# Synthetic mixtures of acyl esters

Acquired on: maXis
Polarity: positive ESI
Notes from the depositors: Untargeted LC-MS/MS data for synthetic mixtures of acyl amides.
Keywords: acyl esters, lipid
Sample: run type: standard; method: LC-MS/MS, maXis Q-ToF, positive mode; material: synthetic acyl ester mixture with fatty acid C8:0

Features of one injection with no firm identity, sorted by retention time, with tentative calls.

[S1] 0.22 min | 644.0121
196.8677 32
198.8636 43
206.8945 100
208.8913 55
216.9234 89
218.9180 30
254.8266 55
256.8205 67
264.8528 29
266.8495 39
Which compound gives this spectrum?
Reads as inorganic or metal-containing ion. Estimated probability 0.80.

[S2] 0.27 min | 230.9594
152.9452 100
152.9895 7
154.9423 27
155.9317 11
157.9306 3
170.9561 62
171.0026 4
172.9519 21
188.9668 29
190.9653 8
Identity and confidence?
Reads as inorganic or metal-containing ion. Estimated probability 0.80.

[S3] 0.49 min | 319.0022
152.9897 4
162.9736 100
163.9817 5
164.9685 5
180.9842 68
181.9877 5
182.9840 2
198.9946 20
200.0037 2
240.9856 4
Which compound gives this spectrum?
Reads as inorganic or metal-containing ion. Estimated probability 0.80.

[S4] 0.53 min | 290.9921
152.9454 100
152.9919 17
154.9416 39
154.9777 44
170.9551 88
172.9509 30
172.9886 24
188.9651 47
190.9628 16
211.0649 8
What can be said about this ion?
Reads as inorganic or metal-containing ion. Estimated probability 0.80.

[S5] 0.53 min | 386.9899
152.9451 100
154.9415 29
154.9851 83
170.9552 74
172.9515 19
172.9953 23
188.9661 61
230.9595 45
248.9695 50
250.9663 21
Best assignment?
Reads as inorganic or metal-containing ion. Estimated probability 0.80.

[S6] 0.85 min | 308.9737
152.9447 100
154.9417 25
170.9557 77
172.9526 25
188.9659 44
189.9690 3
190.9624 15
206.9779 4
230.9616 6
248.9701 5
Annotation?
Reads as inorganic or metal-containing ion. Estimated probability 0.80.

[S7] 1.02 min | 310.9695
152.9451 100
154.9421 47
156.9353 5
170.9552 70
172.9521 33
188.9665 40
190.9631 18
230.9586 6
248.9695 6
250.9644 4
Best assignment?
Reads as inorganic or metal-containing ion. Estimated probability 0.80.

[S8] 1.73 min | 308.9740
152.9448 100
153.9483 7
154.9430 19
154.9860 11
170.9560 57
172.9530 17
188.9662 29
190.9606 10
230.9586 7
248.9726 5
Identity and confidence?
Reads as inorganic or metal-containing ion. Estimated probability 0.80.

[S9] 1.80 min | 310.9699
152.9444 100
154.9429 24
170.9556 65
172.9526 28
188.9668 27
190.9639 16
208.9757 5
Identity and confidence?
Reads as inorganic or metal-containing ion. Estimated probability 0.80.

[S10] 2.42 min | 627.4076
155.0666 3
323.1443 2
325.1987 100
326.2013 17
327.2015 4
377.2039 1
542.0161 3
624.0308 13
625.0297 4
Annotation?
Best ion formula, uncertain: C32H60NaO10+. Estimated probability 0.87.
Peaks:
  325.1987 C16H30NaO5+

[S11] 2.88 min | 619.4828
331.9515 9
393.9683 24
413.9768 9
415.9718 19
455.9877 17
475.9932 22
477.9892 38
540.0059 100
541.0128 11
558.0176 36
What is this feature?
The ion is C33H68N2O6P+. A better scan would help confirm this. Much of the strong signal is not assigned to this ion.

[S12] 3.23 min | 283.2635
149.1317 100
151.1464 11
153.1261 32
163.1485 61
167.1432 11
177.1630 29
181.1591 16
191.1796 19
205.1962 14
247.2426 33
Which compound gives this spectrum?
Likely formula C18H34O2 ([M+H]+, ion C18H35O2+).

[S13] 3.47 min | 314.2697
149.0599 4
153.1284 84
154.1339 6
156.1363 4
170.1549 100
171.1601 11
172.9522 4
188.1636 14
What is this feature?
Best ion formula, uncertain: C18H36NO3+. Estimated probability 0.74.
Peaks:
  170.1549 C10H20NO+ (C8H16O2 lost)
  188.1636 C10H22NO2+ (C8H14O lost)

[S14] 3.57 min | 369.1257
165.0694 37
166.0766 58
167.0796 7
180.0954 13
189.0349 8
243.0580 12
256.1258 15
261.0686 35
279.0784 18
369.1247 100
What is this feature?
The ion is C21H22O4P+. A better scan would help confirm this.

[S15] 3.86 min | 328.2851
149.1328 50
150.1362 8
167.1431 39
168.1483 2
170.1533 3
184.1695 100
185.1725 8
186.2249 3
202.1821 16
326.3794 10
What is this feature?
[M+H]+ of C19H37NO3; probably 11-(octanoylamino)undecanoic acid, CCCCCCCC(=O)NCCCCCCCCCCC(=O)O or a near isomer. Class: Fatty Acyls. Estimated probability 0.72.
Possible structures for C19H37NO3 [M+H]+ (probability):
  0.72 11-(octanoylamino)undecanoic acid, CCCCCCCC(=O)NCCCCCCCCCCC(=O)O
  0.28 none of these
Peaks:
  149.1328 C11H17+ (C8H21NO3 lost)
  167.1431 C11H19O+ (C8H19NO2 lost)
  184.1695 C11H22NO+ (C8H16O2 lost)
